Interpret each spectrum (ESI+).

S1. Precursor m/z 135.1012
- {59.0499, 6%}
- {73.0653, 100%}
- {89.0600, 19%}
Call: [M+H]+ of C6H14O3, probably 2-(2-Ethoxyethoxy)ethanol, CCOCCOCCO. RT = 516 s.
Assigned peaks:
- 59.0499: C3H7O+ (loss of C3H8O2)
- 73.0653: C4H9O+ (loss of C2H6O2)
- 89.0600: C4H9O2+ (loss of C2H6O)
Structure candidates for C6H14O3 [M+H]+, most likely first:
- 2-(2-Ethoxyethoxy)ethanol, CCOCCOCCO 80%
- none of these 20%

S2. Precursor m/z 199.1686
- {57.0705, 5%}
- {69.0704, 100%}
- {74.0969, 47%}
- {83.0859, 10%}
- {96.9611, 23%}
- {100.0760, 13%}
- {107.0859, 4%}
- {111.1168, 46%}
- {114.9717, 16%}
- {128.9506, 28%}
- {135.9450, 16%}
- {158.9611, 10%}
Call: C12H23O2+; most likely C12H22O2 as [M+H]+. No structure assigned. A better scan would help confirm this. RT = 517 s.
Assigned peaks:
- 57.0705: C4H9+
- 69.0704: C5H9+
- 83.0859: C6H11+
- 107.0859: C8H11+ (loss of C4H12O2)
- 111.1168: C8H15+ (loss of C4H8O2)

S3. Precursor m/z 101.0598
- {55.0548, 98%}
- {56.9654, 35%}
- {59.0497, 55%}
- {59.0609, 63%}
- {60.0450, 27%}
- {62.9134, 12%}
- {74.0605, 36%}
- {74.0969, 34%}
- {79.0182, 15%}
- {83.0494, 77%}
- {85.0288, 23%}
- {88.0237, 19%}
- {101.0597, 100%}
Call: [M+H]+ of C5H8O2; probably 5-valerolactone, O=C1CCCCO1 or a near isomer. RT = 517 s.
Assigned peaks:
- 55.0548: C4H7+ (loss of CH2O2)
- 59.0497: C3H7O+ (loss of C2H2O)
- 83.0494: C5H7O+ (loss of H2O)
- 85.0288: C4H5O2+ (loss of CH4)
- 101.0597: precursor
Structure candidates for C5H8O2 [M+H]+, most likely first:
- 5-valerolactone, O=C1CCCCO1 48%
- pent-3-enoic acid, CC=CCC(=O)O 5%
- Gamma-Valerolactone, CC1CCC(=O)O1 5%
- 3,3-Dimethylacrylic acid, CC(C)=CC(=O)O 5%
- none of these 37%

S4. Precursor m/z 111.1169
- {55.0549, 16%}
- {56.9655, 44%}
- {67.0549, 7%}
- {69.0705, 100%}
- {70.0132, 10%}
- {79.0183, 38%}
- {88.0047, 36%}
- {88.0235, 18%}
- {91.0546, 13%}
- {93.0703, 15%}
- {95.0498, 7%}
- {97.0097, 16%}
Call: The ion is C8H15+. A better scan would help confirm this. RT = 517 s

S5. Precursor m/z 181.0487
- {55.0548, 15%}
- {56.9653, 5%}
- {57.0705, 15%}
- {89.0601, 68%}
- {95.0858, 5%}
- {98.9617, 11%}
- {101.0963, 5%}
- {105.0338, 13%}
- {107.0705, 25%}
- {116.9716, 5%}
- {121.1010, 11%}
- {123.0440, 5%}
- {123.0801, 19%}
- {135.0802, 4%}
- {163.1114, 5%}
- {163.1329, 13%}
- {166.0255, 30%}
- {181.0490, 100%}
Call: Best ion formula, uncertain: C9H9O4+. RT = 517 s

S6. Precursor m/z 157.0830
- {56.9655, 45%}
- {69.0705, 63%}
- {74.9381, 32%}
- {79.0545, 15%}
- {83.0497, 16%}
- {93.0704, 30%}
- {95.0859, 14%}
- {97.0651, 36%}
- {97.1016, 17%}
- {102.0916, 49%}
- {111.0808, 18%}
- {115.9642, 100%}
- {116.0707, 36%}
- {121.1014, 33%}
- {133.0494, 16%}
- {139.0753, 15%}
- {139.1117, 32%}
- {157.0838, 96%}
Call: The ion is C6H14NaO3+. This ion alone may not settle the call. Much of the strong signal is not assigned to this ion. RT = 520 s

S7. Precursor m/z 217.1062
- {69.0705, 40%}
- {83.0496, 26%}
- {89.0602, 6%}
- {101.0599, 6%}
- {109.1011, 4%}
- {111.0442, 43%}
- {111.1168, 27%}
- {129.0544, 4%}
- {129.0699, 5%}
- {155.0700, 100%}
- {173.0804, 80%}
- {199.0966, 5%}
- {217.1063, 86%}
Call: [M+H]+ of C10H16O5; best candidate, uncertain: Lactone G (AA-DEG), O=C1CCCCC(=O)OCCOCCO1. RT = 520 s.
Assigned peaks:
- 69.0705: C5H9+
- 83.0496: C5H7O+
- 89.0602: C4H9O2+
- 101.0599: C5H9O2+
- 109.1011: C8H13+
- 111.0442: C6H7O2+
- 111.1168: C8H15+
- 129.0544: C6H9O3+ (loss of C4H8O2)
- 155.0700: C8H11O3+ (loss of C2H6O2)
- 173.0804: C8H13O4+ (loss of C2H4O)
- 199.0966: C10H15O4+ (loss of H2O)
- 217.1063: precursor
Structure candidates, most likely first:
- Lactone G (AA-DEG), O=C1CCCCC(=O)OCCOCCO1 as [M+H]+ 67%
- bis(2-hydroxyethyl) hexanedioate, O=C(CCCCC(=O)OCCO)OCCO as [M+H-H2O]+ 7%
- 6-[2-(2-hydroxyethoxy)ethoxy]-6-oxohexanoic acid, O=C(O)CCCCC(=O)OCCOCCO as [M+H-H2O]+ 6%
- none of these 20%

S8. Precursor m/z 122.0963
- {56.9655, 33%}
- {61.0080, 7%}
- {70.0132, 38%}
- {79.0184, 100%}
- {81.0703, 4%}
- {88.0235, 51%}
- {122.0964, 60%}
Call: The ion is C8H12N+. A better scan would help confirm this. Much of the strong signal is not assigned to this ion. RT = 520 s

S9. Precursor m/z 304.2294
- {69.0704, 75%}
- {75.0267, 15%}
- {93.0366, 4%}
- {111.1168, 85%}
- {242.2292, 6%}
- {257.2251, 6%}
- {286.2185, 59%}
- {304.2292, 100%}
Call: Formula candidates: C16H34NO2S+, score 0.58. Top candidate: [M+H]+ of C16H33NO2S. Assuming C16H34NO2S+: fragments: 286.2185 C16H32NOS+, 111.1168 C8H15+, 93.0366 C3H9OS+, 75.0267 C3H7S+, 69.0704 C5H9+. RT = 520 s

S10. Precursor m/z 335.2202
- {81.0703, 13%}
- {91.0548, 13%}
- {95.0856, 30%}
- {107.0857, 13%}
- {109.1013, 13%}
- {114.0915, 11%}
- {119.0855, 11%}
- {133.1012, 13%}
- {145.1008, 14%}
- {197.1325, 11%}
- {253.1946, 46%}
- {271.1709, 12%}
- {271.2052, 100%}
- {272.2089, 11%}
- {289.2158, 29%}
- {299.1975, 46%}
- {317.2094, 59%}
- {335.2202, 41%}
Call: C20H31O4+; most likely C20H30O4 as [M+H]+. No structure assigned. RT = 521 s.
Assigned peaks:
- 81.0703: C6H9+
- 91.0548: C7H7+
- 95.0856: C7H11+
- 107.0857: C8H11+
- 109.1013: C8H13+
- 119.0855: C9H11+
- 133.1012: C10H13+
- 145.1008: C11H13+
- 253.1946: C19H25+ (loss of CH6O4)
- 271.2052: C19H27O+ (loss of CH2O2 + H2O)
- 289.2158: C19H29O2+ (loss of CH2O2)
- 335.2202: precursor
Structure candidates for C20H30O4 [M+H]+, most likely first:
- C=CC1(C)CC(O)C2(CCC3C(C)(C(=O)O)CCCC3(C)C2=O)C1 8%
- CC12CC34CC1CC(O2)C3C1(C)CCCC(C)(C(=O)O)C1CC4O 4%
- CC1(C(=O)O)CCCC2(C)C1CCC13CC4CC(OC4(C)C1O)C23 4%
- C=C1CC23CC1(O)CCC2C1(C)CCCC(C)(C(=O)O)C1CC3O 4%
- C=C1CC23CCC4C(C)(C(=O)O)CCCC4(C)C2(O)CCC1(O)C3 3%
- none of these 77%

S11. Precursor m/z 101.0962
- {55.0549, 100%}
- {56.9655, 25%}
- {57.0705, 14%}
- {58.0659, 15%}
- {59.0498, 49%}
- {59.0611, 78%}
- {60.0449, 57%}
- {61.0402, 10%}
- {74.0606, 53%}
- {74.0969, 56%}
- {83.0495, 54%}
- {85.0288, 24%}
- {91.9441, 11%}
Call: C6H13O+; most likely C6H12O as [M+H]+. No structure assigned. Much of the strong signal is not assigned to this ion. RT = 521 s

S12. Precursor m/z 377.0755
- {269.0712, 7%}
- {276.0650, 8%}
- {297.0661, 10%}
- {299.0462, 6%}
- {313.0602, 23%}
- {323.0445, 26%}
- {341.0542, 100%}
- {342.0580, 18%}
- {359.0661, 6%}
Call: Formula candidates: C20H13N2O6+, score 0.76; C12H17N4O8S+, score 0.20. Top candidate: [M+H]+ of C20H12N2O6. Assuming C20H13N2O6+: peaks explained: 359.0661 C20H11N2O5+, 276.0650 C17H10NO3+. Losses from the precursor: 2 H2O to 341.0542, 3 H2O to 323.0445, CH2O2 + H2O to 313.0602. RT = 523 s

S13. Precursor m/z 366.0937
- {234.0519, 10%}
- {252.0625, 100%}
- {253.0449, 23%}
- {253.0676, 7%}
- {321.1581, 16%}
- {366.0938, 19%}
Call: Best ion formula, uncertain: C18H17NNaO6+. RT = 523 s.
Assigned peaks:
- 234.0519: C13H9NNaO2+
- 252.0625: C13H11NNaO3+
- 366.0938: precursor
Structure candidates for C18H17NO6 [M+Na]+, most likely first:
- Pestalamide A, CC(CC(=O)NC(=O)c1coc(Cc2ccccc2)cc1=O)C(=O)O 45%
- none of these 55%

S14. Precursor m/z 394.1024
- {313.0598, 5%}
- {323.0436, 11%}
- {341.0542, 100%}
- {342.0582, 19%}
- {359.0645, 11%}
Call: Formula candidates: C20H16N3O6+, score 0.82. Top candidate: [M+H]+ of C20H15N3O6. RT = 524 s

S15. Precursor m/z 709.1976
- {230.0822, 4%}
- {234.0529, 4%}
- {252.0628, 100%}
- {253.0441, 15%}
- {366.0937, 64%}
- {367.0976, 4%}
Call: Best ion formula, uncertain: C36H34N2NaO12+. RT = 527 s.
Assigned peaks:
- 230.0822: C13H12NO3+
- 234.0529: C13H9NNaO2+
- 252.0628: C13H11NNaO3+
- 253.0441: C8H10N2NaO6+
- 366.0937: C18H17NNaO6+

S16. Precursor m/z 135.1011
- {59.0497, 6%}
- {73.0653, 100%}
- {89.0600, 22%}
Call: [M+H]+ of C6H14O3, probably 2-(2-Ethoxyethoxy)ethanol, CCOCCOCCO. RT = 527 s.
Assigned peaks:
- 59.0497: C3H7O+ (loss of C3H8O2)
- 73.0653: C4H9O+ (loss of C2H6O2)
- 89.0600: C4H9O2+ (loss of C2H6O)
Structure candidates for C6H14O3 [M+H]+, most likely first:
- 2-(2-Ethoxyethoxy)ethanol, CCOCCOCCO 80%
- none of these 20%

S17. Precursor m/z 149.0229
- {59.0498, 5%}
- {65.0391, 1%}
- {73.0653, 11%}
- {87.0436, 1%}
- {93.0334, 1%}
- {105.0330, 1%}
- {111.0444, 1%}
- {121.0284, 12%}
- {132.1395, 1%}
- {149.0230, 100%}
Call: The ion is C8H5O3+. May be an in-source fragment. RT = 529 s

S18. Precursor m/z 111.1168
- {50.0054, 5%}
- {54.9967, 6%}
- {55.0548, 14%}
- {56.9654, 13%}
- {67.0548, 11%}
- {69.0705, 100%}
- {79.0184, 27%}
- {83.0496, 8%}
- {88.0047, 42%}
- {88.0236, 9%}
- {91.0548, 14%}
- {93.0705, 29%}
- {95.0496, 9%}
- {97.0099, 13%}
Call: The ion is C8H15+. May be an in-source fragment. RT = 529 s

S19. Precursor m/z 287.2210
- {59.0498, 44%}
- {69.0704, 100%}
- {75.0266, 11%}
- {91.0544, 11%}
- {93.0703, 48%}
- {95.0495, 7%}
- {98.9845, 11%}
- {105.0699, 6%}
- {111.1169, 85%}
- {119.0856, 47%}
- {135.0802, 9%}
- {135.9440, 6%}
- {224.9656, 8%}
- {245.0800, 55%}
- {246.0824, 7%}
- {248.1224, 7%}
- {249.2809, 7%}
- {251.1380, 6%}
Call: [M+H]+ of C16H30O4, probably 2,2,4-Trimethyl-1,3-pentadienol diisobutyrate, CC(C)C(=O)OCC(C)(C)C(OC(=O)C(C)C)C(C)C. Class: Carboxylic acids and derivatives. RT = 530 s.
Assigned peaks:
- 59.0498: C3H7O+
- 69.0704: C5H9+
- 91.0544: C7H7+
- 93.0703: C7H9+
- 95.0495: C6H7O+
- 105.0699: C8H9+
- 111.1169: C8H15+
- 119.0856: C9H11+
- 135.0802: C9H11O+
Structure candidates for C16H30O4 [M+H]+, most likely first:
- 2,2,4-Trimethyl-1,3-pentadienol diisobutyrate, CC(C)C(=O)OCC(C)(C)C(OC(=O)C(C)C)C(C)C 78%
- none of these 22%

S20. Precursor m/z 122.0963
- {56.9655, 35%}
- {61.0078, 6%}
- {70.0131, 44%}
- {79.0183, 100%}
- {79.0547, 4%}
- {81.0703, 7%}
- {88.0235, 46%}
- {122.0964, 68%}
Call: The ion is C8H12N+. A better scan would help confirm this. Much of the strong signal is not assigned to this ion. RT = 531 s

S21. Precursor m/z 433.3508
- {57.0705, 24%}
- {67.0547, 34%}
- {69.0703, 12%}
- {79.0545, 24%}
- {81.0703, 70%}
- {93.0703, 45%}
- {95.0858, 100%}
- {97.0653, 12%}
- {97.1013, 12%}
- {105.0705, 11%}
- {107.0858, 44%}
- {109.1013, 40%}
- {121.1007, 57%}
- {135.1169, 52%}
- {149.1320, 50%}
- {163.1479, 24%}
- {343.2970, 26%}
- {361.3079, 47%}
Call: C24H49O6+; most likely C24H48O6 as [M+H]+. No structure assigned. RT = 532 s.
Assigned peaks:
- 57.0705: C4H9+
- 67.0547: C5H7+
- 69.0703: C5H9+
- 79.0545: C6H7+
- 81.0703: C6H9+
- 93.0703: C7H9+
- 95.0858: C7H11+
- 97.0653: C6H9O+
- 97.1013: C7H13+
- 105.0705: C8H9+
- 107.0858: C8H11+
- 109.1013: C8H13+
- 121.1007: C9H13+
- 135.1169: C10H15+
- 149.1320: C11H17+
- 163.1479: C12H19+
Structure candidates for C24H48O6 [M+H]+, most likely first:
- CCCCCCCC(O)C(O)CCC(O)C(O)CCCCCCCCCCC(=O)O (in silico) 6%
- Tetrasclerol F, CCCCCCCCCC(O)C(O)CCC(O)C(O)CCCCCCCCC(=O)O 4%
- none of these 90%

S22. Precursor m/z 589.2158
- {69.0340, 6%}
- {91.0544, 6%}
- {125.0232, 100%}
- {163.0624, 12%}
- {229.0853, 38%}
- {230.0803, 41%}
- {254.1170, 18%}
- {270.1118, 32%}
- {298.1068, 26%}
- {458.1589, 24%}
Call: Formula candidates: C32H33N2O9+, score 0.09. Low-mass fragments fit 91.0544 C7H7+, 69.0340 C4H5O+. RT = 535 s

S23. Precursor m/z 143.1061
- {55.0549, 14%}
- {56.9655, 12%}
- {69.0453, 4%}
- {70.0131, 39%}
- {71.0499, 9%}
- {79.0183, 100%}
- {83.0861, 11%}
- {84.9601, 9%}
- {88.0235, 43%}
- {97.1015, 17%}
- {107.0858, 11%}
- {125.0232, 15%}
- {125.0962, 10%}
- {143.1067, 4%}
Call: C8H15O2+; most likely C8H14O2 as [M+H]+. No structure assigned. Much of the strong signal is not assigned to this ion. RT = 535 s

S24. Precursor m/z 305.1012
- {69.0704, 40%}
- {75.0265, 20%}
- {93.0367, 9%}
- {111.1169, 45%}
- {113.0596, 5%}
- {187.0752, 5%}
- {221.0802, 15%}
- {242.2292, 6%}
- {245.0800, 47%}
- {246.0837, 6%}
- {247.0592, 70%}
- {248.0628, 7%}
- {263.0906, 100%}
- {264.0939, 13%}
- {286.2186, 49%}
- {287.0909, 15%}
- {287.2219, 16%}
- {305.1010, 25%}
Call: [M+H]+ of C16H16O6; best candidate, uncertain: COc1cc(OC)c2c(O)c3c(cc2c1)OC(C)(O)CC3=O. RT = 535 s.
Assigned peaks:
- 69.0704: C5H9+
- 113.0596: C6H9O2+
- 187.0752: C12H11O2+
- 221.0802: C12H13O4+ (loss of C4H4O2)
- 245.0800: C14H13O4+ (loss of C2H4O2)
- 247.0592: C13H11O5+ (loss of C3H6O)
- 263.0906: C14H15O5+ (loss of C2H2O)
- 287.0909: C16H15O5+ (loss of H2O)
- 305.1010: precursor
Structure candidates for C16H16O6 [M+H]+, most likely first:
- COc1cc(OC)c2c(O)c3c(cc2c1)OC(C)(O)CC3=O 53%
- none of these 47%

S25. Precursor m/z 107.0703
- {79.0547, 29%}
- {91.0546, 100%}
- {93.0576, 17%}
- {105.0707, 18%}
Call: The ion is C4H11O3+. A better scan would help confirm this. Much of the strong signal is not assigned to this ion. RT = 537 s

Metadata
Listed for the study as a whole: Bacteria, Fungi
Mass spectrometer: Q Exactive Plus
Material: building material coupon swab
Setting: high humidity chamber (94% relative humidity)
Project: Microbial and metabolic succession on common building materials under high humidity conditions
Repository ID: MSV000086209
